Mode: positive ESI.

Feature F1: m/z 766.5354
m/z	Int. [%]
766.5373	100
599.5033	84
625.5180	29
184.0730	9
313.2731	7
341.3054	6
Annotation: Best ion formula, uncertain: C43H77NO8P+. RT 314 s.
Peak formulas, by exact mass: m/z 184.0730 C5H15NO4P+; m/z 313.2731 C19H37O3+; m/z 341.3054 C21H41O3+; m/z 599.5033 C39H67O4+; m/z 766.5373 precursor

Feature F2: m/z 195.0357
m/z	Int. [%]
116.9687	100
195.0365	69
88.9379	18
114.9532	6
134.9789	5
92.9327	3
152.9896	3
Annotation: Likely inorganic or metal-containing ion. RT 436 s.

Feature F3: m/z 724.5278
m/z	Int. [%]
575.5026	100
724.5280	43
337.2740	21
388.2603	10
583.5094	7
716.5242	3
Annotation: C41H75NO7P+; most likely C41H74NO7P as [M+H]+. No structure assigned. Likely class: Glycerophospholipids. RT 383 s.
Peak formulas, by exact mass: m/z 337.2740 C21H37O3+; m/z 388.2603 C20H39NO4P+; m/z 575.5026 C37H67O4+; m/z 583.5094 C39H67O3+; m/z 724.5280 precursor

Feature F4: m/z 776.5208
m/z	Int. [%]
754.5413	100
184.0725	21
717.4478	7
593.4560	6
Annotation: Best ion formula, uncertain: C42H76NNaO8P+. This scan alone may not settle the call. RT 323 s.

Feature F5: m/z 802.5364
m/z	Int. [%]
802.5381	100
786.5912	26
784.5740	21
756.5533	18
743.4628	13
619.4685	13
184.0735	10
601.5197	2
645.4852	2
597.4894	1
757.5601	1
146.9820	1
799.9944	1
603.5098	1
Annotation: The ion is C44H78NNaO8P+. This ion alone may not settle the call. RT 345 s.

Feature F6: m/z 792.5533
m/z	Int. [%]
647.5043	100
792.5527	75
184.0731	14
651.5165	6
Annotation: Best ion formula, uncertain: C45H79NO8P+. RT 352 s.
Peak formulas, by exact mass: m/z 184.0731 C5H15NO4P+; m/z 792.5527 precursor

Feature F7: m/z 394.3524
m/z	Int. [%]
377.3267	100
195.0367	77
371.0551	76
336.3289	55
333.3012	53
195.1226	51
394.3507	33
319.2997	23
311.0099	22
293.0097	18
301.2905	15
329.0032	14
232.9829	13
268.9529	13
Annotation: Best ion formula, uncertain: C21H48NO5+. Some main peaks are unassigned, so the spectrum may be mixed. RT 120 s.

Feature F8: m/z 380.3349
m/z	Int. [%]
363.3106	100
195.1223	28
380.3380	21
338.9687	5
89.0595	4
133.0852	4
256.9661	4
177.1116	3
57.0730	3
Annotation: Likely 3,6,9,12-Tetraoxatetracosan-1-ol, CCCCCCCCCCCCOCCOCCOCCOCCO or a close isomer (C20H42O5, [M+NH4]+). RT 96 s.
Ranked candidates for C20H42O5 [M+NH4]+: 0.76 3,6,9,12-Tetraoxatetracosan-1-ol, CCCCCCCCCCCCOCCOCCOCCOCCO; 0.04 2-[2-[2-[2-(3-methylundecoxy)ethoxy]ethoxy]ethoxy]ethanol, CCCCCCCCC(C)CCOCCOCCOCCOCCO; 0.20 other
Peak formulas, by exact mass: m/z 195.1223 C8H19O5+; m/z 363.3106 C20H43O5+ (NH3 lost); m/z 380.3380 precursor

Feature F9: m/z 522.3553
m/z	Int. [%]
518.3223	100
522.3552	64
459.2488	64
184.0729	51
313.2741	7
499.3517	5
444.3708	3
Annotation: The ion is C26H53NO7P+. Some main peaks are unassigned, so the spectrum may be mixed. RT 100 s.

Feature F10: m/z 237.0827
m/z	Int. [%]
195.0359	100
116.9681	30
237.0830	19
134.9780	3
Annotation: Likely calcium adduct ion: CaC8H21O3S+. RT 426 s.

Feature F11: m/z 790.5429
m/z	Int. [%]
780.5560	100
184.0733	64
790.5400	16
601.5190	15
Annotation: Best ion formula, uncertain: C45H77NO8P+. This scan alone may not settle the call. Some main peaks are unassigned, so the spectrum may be mixed. RT 330 s.

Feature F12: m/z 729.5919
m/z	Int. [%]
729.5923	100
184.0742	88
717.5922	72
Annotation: C41H82N2O6P+; most likely C41H81N2O6P as [M+H]+. No structure assigned. Likely class: Sphingolipids. RT 368 s.
Peak formulas, by exact mass: m/z 184.0742 C5H15NO4P+; m/z 729.5923 precursor

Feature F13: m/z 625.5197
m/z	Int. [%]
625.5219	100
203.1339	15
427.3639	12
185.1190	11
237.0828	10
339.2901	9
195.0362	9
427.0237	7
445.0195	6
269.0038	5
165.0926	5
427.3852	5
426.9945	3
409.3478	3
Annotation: Best ion formula, uncertain: C41H69O4+. This scan alone may not settle the call. RT 331 s.

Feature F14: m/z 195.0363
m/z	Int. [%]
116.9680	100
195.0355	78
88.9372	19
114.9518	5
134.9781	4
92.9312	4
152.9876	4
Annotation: Likely inorganic or metal-containing ion. RT 426 s.

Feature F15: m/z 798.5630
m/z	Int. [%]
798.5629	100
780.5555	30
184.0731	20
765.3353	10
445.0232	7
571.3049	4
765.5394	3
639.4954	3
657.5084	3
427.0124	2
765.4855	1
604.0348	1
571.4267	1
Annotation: A weak lead: PC 36:4;O, C44H80NO9P, [M+H]+. This scan alone may not settle the call. RT 266 s.
Peak formulas, by exact mass: m/z 184.0731 C5H15NO4P+; m/z 571.3049 C29H48O9P+; m/z 780.5555 C44H79NO8P+ (H2O lost); m/z 798.5629 precursor

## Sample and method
Sample origin: Rattus norvegicus
Preparation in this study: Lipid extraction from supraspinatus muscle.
Run details: health: rotator cuff tear; time: 0 days after surgery; setting: right shoulder; material: supraspinatus muscle
Data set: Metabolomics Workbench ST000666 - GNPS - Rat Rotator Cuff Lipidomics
Tags: Metabolomics Workbench, ST000666, MS analysis
MassIVE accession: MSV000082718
